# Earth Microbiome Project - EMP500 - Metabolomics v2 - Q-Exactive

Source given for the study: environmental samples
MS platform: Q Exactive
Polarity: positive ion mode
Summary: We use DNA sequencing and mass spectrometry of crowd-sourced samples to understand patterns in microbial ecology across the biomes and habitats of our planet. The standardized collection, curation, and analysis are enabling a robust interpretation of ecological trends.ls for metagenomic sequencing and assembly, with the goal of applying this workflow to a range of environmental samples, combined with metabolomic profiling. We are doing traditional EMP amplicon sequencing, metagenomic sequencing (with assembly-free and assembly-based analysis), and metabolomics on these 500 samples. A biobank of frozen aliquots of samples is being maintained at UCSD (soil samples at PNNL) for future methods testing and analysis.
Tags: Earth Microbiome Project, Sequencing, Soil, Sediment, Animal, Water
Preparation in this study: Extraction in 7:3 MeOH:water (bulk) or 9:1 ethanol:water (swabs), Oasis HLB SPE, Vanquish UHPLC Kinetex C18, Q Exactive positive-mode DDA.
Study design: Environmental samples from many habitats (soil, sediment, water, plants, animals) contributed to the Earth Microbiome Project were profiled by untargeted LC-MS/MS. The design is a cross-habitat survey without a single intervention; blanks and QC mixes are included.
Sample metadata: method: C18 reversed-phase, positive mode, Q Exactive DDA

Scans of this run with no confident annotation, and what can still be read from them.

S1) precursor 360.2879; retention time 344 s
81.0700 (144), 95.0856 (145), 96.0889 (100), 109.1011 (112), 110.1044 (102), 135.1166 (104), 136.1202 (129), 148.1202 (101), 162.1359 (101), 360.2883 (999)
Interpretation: Low-mass fragments fit 135.1166 C10H15+, 109.1011 C8H13+, 95.0856 C7H11+, 81.0700 C6H9+.

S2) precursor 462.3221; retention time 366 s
60.0812 (232, C3H10N+), 81.0700 (208, C6H9+), 85.0285 (587, C4H5O2+), 86.0601 (478, C4H8NO+), 95.0856 (145, C7H11+), 104.0705 (742, C4H10NO2+), 232.1182 (999, C10H18NO5+), 426.3370 (170), 444.3472 (367), 462.3189 (626, C27H44NO5+ (precursor))
Interpretation: Ion formula probably C27H44NO5+. This scan alone may not settle the call. Confidence 0.72.

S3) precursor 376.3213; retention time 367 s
95.0855 (336, C7H11+), 100.0757 (299, C5H10NO+), 121.1012 (307, C9H13+), 135.1167 (512, C10H15+), 149.1325 (428, C11H17+), 163.1480 (312, C12H19+), 177.1273 (400, C12H17O+), 323.2733 (919, C24H35+ loss of 2 H2O + NH3), 341.2838 (847, C24H37O+ loss of H2O + NH3), 358.3104 (999, C24H40NO+ loss of H2O)
Interpretation: [M+H]+ of C24H41NO2; a weak lead is CC(CCC(N)=O)C1CCC2C3CCC4CC(O)CCC4(C)C3CCC12C or something close to it. Confidence 0.52.
Structure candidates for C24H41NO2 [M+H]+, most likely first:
0.36 CC(CCC(N)=O)C1CCC2C3CCC4CC(O)CCC4(C)C3CCC12C
0.13 CC(CCC(N)=O)C1CCC2C3C(O)CC4CCCCC4(C)C3CCC12C
0.51 other

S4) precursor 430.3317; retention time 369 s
81.0700 (82, C6H9+), 85.0648 (62, C5H9O+), 90.0550 (999, C3H8NO2+), 95.0855 (69, C7H11+), 121.1011 (60, C9H13+), 135.1168 (64, C10H15+), 149.1324 (64, C11H17+), 323.2733 (216, C24H35+), 341.2840 (152, C24H37O+ loss of C3H7NO2), 430.3323 (285, C27H44NO3+ (precursor))
Interpretation: [M+H-H2O]+ of C27H45NO4; a weak lead is alaninolithocholic acid, CC(NC(=O)CCC(C)C1CCC2C3CCC4CC(O)CCC4(C)C3CCC12C)C(=O)O or something close to it. Confidence 0.50.
Structure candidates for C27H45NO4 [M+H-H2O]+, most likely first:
0.40 alaninolithocholic acid, CC(NC(=O)CCC(C)C1CCC2C3CCC4CC(O)CCC4(C)C3CCC12C)C(=O)O
0.04 CC(CCC(=O)NCCC(=O)O)C1CCC2C3CCC4CC(O)CCC4(C)C3CCC12C
0.56 other

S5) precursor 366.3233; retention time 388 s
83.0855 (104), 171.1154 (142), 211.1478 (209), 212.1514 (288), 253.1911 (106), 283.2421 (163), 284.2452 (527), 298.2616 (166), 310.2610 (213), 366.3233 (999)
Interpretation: Neutral losses: C4H8 to 310.2610, C5H8 to 298.2616. Low-mass fragments fit 83.0855 C6H11+.

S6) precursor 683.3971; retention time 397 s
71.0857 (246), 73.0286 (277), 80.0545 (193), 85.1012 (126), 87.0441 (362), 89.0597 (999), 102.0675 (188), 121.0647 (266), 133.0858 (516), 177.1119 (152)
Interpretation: Low-mass fragments fit 133.0858 C6H13O3+, 121.0647 C8H9O+, 89.0597 C4H9O2+, 87.0441 C4H7O2+, 85.1012 C6H13+, 73.0286 C3H5O2+, 71.0857 C5H11+. Commonly read as 133.0858 (polyethylene glycol unit), 89.0597 (polyethylene glycol unit), though other structures fit.

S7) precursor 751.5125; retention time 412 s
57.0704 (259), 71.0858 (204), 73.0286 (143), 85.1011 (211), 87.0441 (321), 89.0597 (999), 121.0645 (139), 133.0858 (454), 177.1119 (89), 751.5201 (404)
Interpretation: Low-mass fragments fit 133.0858 C6H13O3+, 121.0645 C8H9O+, 89.0597 C4H9O2+, 87.0441 C4H7O2+, 85.1011 C6H13+, 73.0286 C3H5O2+, 71.0858 C5H11+. Commonly read as 133.0858 (polyethylene glycol unit), 89.0597 (polyethylene glycol unit), though other structures fit. Candidate ion formulas, none certain: C39H76O11P+ (87% of fragment height).

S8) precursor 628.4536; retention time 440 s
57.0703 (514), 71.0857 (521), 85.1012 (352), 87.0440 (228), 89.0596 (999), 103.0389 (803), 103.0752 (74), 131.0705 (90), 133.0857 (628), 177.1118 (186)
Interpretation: Low-mass fragments fit 133.0857 C6H13O3+, 131.0705 C6H11O3+, 103.0752 C5H11O2+, 103.0389 C4H7O3+, 89.0596 C4H9O2+, 87.0440 C4H7O2+, 85.1012 C6H13+, 71.0857 C5H11+, 57.0703 C4H9+. Commonly read as 133.0857 (polyethylene glycol unit), 89.0596 (polyethylene glycol unit), though other structures fit.

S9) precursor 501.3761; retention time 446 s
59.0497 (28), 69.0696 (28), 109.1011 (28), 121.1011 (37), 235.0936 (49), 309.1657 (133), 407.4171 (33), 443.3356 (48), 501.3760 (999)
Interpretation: Composition C26H54NaO7+; not identified further. This ion alone may not settle the call.

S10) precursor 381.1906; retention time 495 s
151.0754 (157, C9H11O2+), 177.0543 (960, C10H9O3+), 179.0700 (379, C10H11O3+), 195.0648 (252, C10H11O4+), 205.0493 (209, C11H9O4+), 207.0652 (190, C11H11O4+), 223.0598 (999, C11H11O5+), 251.0549 (464, C12H11O6+), 269.0657 (175, C12H13O7+), 279.1233 (214, C15H19O5+)
Interpretation: Ion formula probably C20H29O7+. Confidence 0.59.

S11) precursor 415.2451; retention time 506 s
55.0546 (83, C4H7+), 81.0699 (95, C6H9+), 83.0856 (122, C6H11+), 95.0854 (106, C7H11+), 97.1010 (152, C7H13+), 119.0854 (760, C9H11+), 125.0959 (242, C8H13O+), 189.1116 (157, C9H17O4+), 309.2781 (580), 415.2443 (999, C23H36NaO5+ (precursor))
Interpretation: Ion formula probably C23H36NaO5+. This ion alone may not settle the call. Confidence 0.69.

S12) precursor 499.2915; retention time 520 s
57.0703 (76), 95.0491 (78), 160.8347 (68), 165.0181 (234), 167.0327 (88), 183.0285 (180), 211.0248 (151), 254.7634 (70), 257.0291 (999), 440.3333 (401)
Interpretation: Low-mass fragments fit 95.0491 C6H7O+, 57.0703 C4H9+.

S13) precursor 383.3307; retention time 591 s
81.0700 (150, C6H9+), 95.0855 (106, C7H11+), 97.0647 (61, C6H9O+), 109.1010 (94, C8H13+), 135.1173 (68, C10H15+), 149.1324 (75, C11H17+), 161.0964 (110, C11H13O+), 163.1485 (79, C12H19+), 247.2422 (133, C18H31+), 383.3310 (999, C27H43O+ (precursor))
Interpretation: [M+H]+ of C27H42O; best candidate, uncertain: Cholest-4,6-Dien-3-One, CC(C)CCCC(C)C1CCC2C3C=CC4=CC(=O)CCC4(C)C3CCC12C. Confidence 0.64.
Structure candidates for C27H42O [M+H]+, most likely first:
0.64 Cholest-4,6-Dien-3-One, CC(C)CCCC(C)C1CCC2C3C=CC4=CC(=O)CCC4(C)C3CCC12C
0.10 3,5-cholestadien-7-one, CC(C)CCCC(C)C1CCC2C3C(=O)C=C4C=CCCC4(C)C3CCC12C
0.26 other
